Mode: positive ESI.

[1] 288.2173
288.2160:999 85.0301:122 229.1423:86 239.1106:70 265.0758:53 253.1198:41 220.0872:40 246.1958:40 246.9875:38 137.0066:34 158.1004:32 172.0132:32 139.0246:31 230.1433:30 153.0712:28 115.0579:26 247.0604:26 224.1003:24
Composition C15H30NO4+; not identified further. A better scan would help confirm this. Observed at 3.1 min.

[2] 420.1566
299.1378:999[C17H19N2O3+] 300.1411:358 331.1159:135 298.9435:111 80.9480:90 181.0862:90[C10H13O3+] 283.1003:85[C14H19O4S+] 284.1141:85 206.1093:82 363.9501:82 381.0307:82 211.1135:73 258.1299:70 264.1176:70[C13H18N3OS+] 268.1368:70[C14H22NO2S+] 362.8335:70 377.2348:63 320.8706:60
C20H26N3O5S+; most likely C20H25N3O5S as [M+H]+. No structure assigned. A better scan would help confirm this. (p = 0.70). Observed at 3.1 min.

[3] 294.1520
160.0599:999[C6H10NO4+] 132.0657:377[C5H10NO3+] 161.0640:62 247.0935:45 114.0559:38 133.0695:34 88.0393:26 276.1429:21 230.1379:17 221.0314:14 207.0135:11 162.0630:11 258.1277:10
C12H24NO7+; most likely C12H23NO7 as [M+H]+. No structure assigned. Likely class: Carboxylic acids and derivatives. (p = 0.77). Observed at 0.4 min.

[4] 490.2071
314.1745:999[C19H24NO3+] 229.0831:418 315.1834:240 201.0877:198 490.2065:196[precursor] 197.0575:147[C13H9O2+] 169.0623:130 229.9317:114 316.1730:114[C15H26NO6+] 216.9219:101 422.1381:99 88.0526:90 389.0056:90 375.0065:88 187.0788:77 141.0168:73[C6H5O4+] 372.7325:73 443.9697:73
C25H32NO9+; most likely C25H31NO9 as [M+H]+. No structure assigned. A better scan would help confirm this. (p = 0.79). Observed at 3.2 min.
Candidates for C25H31NO9 [M+H]+, with the chance of each: COc1cc(C=CC=CC=CC(=O)N2CCCCC2)ccc1OC1OC(C(=O)O)C(O)C(O)C1O (in silico) 10%; not listed 90%

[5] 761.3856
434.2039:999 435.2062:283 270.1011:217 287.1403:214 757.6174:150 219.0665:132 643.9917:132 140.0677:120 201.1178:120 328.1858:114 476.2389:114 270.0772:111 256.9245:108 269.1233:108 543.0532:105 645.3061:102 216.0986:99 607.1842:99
Tentative composition C32H66KO17+. Another ion of the same compound would help confirm this. Some main peaks are unassigned, so the spectrum may be mixed. Observed at 2.7 min.

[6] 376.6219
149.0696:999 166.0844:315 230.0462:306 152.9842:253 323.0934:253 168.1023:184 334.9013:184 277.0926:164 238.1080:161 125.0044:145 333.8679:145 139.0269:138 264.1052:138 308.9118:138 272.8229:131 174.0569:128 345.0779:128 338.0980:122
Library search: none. No confident formula. Observed at 3.0 min.

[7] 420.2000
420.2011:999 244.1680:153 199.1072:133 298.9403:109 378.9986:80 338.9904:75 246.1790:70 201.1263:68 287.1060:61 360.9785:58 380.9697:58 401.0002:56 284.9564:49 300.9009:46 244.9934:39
[M+H]+ of C22H29NO7; a weak lead is O=C(O)C1OC(Oc2ccc3c(c2)C24CCCCC2C(C3)NCC4)C(O)C(O)C1O or something close to it. Observed at 2.2 min.

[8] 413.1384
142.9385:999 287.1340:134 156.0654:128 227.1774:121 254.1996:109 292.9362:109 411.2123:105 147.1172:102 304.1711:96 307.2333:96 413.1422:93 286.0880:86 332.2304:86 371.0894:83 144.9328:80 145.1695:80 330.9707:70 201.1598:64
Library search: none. No confident formula. Low-mass fragments fit 147.1172 C11H15+, 145.1695 C8H21N2+. Observed at 3.3 min.

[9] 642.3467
448.3081:999[C26H42NO5+] 430.3016:877 412.2850:842[C26H38NO3+] 466.3183:723[C26H44NO6+] 449.3059:390 270.9742:287 431.3010:280[C23H43O7+] 319.2429:256[C24H31+] 189.1596:184 80.9497:168 87.0702:165 467.3211:161 578.0655:157 596.8873:149 312.9859:142 430.2420:142[C21H36NO8+] 377.0039:134 400.2882:134[C25H38NO3+]
Tentative composition C32H52NO12+. (p = 0.58). Observed at 3.2 min.
Candidates for C32H51NO12 [M+H]+, with the chance of each: CC(CCC(=O)NCC(=O)O)C1CCC2C3C(O)CC4CC(OC5OC(C(=O)O)C(O)C(O)C5O)CCC4(C)C3CC(O)C12C 39%; not listed 61%

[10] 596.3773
204.0849:999[C8H14NO5+] 205.0900:360 186.0704:176 163.1501:144 322.8986:144 493.1938:144 582.2114:129 377.0021:117 222.0935:114[C15H12NO+] 389.9845:111 217.9419:108 299.9448:103 144.0639:100[C6H10NO3+] 141.1269:97[C9H17O+] 357.2809:91[C24H37O2+] 469.0357:91 475.1884:88 285.1261:79[C21H17O+]
Tentative composition C32H54NO9+. (p = 0.65). Observed at 3.3 min.
Candidates for C32H53NO9 [M+H]+, with the chance of each: CC(=O)NC1C(OC2CCC3(C)C(C2)CC(O)C2C3CCC3(C)C(C(C)CCC(=O)O)CCC23)OC(CO)C(O)C1O 22%; CC(=O)NC1C(OC2CCC3(C)C(C2)C(O)CC2C4CCC(C(C)CCC(=O)O)C4(C)CCC23)OC(CO)C(O)C1O 6%; CC(=O)NC1C(OC2CCC3(C)C(CCC4C3CC(O)C3(C)C(C(C)CCC(=O)O)CCC43)C2)OC(CO)C(O)C1O 6%; CC(=O)NC1C(OC2CC3CC(O)CCC3(C)C3CCC4(C)C(C(C)CCC(=O)O)CCC4C23)OC(CO)C(O)C1O 4%; CC(=O)NC1C(OC2CC3C4CCC(C(C)CCC(=O)O)C4(C)CCC3C3(C)CCC(O)CC23)OC(CO)C(O)C1O 3%; not listed 59%

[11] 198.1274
198.1276:999[precursor] 91.0543:658[C7H7+] 181.0997:206[C14H13+ (NH3 lost)] 92.0568:117 174.9530:114 115.9507:111 97.0650:105 172.9822:66 181.0160:51
Composition C14H16N+; not identified further. Likely class: Benzene and substituted derivatives. A better scan would help confirm this. (p = 0.98). Observed at 2.6 min.

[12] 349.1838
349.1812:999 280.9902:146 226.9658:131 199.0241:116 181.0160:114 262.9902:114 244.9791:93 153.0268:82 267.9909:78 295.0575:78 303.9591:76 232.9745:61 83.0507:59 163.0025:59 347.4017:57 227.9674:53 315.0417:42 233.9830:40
Tentative composition C14H30NaO8+. Another ion of the same compound would help confirm this. Observed at 2.3 min.

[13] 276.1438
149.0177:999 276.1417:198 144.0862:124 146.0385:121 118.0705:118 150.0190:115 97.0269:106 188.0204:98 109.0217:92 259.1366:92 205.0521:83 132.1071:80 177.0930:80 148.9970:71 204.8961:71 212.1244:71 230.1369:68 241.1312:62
Tentative composition C12H22NO6+. Another ion of the same compound would help confirm this. Some main peaks are unassigned, so the spectrum may be mixed. Observed at 0.4 min.

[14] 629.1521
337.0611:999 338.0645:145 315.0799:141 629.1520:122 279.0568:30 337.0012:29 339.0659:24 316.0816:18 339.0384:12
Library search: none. Ranked ion formulas (unconfirmed): C30H29O15+, score 0.20. Observed at 0.3 min.

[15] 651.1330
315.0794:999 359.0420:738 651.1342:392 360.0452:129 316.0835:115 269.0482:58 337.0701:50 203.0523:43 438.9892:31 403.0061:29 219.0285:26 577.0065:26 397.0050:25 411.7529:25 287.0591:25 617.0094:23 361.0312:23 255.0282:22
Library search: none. Ranked ion formulas (unconfirmed): C30H28NaO15+, score 0.10. Observed at 0.3 min.

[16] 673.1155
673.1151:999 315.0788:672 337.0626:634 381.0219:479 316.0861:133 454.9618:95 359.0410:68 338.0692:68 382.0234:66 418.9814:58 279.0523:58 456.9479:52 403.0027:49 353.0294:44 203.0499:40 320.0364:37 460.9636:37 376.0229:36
The ion at 337.0626 would be the monomer if this is a proton-bound dimer. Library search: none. Ranked ion formulas (unconfirmed): C27H30O18P+, score 0.14. Observed at 0.3 min.

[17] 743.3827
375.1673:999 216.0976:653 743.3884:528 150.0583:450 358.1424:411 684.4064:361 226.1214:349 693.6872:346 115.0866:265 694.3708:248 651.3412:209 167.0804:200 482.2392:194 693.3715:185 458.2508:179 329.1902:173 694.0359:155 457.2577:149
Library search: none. Ranked ion formulas (unconfirmed): C44H52N6O3P+, score 0.33. Low-mass fragments fit 115.0866 C5H11N2O+. Observed at 2.8 min.

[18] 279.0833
279.0839:999[precursor] 261.0750:301[C12H14NaO5+ (H2O lost)] 273.0722:72 262.0780:60 181.0607:55 160.7984:46 261.0404:43 205.0496:42[C11H9O4+ (CH7NaO2 lost)] 269.0693:33 220.0970:25
Tentative composition C12H16NaO6+. A better scan would help confirm this. (p = 0.69). Observed at 2.7 min.

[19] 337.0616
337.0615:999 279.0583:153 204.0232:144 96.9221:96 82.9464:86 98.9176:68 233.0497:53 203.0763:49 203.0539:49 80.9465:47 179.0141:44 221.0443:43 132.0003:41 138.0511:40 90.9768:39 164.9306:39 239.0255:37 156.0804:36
Tentative composition C10H9N8O6+. A better scan would help confirm this. Observed at 0.2 min.

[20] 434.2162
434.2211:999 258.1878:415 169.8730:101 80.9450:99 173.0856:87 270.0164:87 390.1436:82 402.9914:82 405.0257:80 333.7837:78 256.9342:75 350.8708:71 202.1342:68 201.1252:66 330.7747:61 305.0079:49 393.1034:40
Composition C23H32NO7+; not identified further. A better scan would help confirm this. Observed at 2.2 min.

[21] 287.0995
287.1001:999[precursor] 270.0763:179[C13H13NNaO4+ (NH3 lost)] 192.0181:66 169.0562:64 262.9697:44
Tentative composition C13H16N2NaO4+. A better scan would help confirm this. (p = 0.90). Observed at 2.2 min.
Candidates for C13H16N2O4 [M+Na]+, with the chance of each: Phenylacetylglutamine, NC(=O)CCC(NC(=O)Cc1ccccc1)C(=O)O 14%; not listed 86%

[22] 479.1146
303.0844:999[C16H15O6+] 304.0847:209 159.0276:139[C6H7O5+] 153.0171:120[C7H5O4+] 216.9414:110 228.9033:102 349.0025:102 298.0291:94 276.1305:86 416.8251:86 396.8821:84 141.0155:78 231.0275:78[C12H7O5+] 283.1027:78 437.0118:73 160.0804:71 177.0542:71[C10H9O3+] 272.9500:71
Tentative composition C22H23O12+. A better scan would help confirm this. (p = 0.80). Observed at 2.9 min.

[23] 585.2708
299.1388:999[C17H19N2O3+] 585.2642:959[precursor] 285.1227:463[C16H17N2O3+] 300.1470:238 286.1288:219 135.0027:197[C2H3N2O5+] 470.7430:179 227.1156:160 506.2642:157 454.8936:150 568.2461:150[C33H34N3O6+ (NH3 lost)] 509.2279:147 250.1066:138[C13H16NO4+] 253.1340:135[C16H17N2O+] 569.2486:135 288.1517:128[C19H18N3+] 236.1097:125 406.9458:125
Tentative composition C33H37N4O6+. Likely class: Tetrapyrroles and derivatives. (p = 0.84). Observed at 2.9 min.
Candidates for C33H36N4O6 [M+H]+, with the chance of each: C=CC1=C(C)C(=O)NC1=Cc1[nH]c(Cc2[nH]c(C=C3NC(=O)C(C)=C3C=C)c(C)c2CCC(=O)O)c(CCC(=O)O)c1C 13%; not listed 87%

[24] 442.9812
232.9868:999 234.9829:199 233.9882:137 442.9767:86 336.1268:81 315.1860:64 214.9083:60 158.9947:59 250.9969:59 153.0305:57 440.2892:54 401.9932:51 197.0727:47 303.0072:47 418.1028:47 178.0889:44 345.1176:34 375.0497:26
Reads as inorganic or metal-containing ion. (p = 0.80). Observed at 2.3 min.

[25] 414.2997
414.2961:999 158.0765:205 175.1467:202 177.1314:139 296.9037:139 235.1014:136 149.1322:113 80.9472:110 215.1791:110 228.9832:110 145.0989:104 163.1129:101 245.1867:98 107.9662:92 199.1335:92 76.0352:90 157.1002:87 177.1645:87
Tentative composition C26H40NO3+. A better scan would help confirm this. Observed at 3.2 min.

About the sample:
Organism or sample type: Homo sapiens
Acquired on: maXis
Project: DrugMetabolism
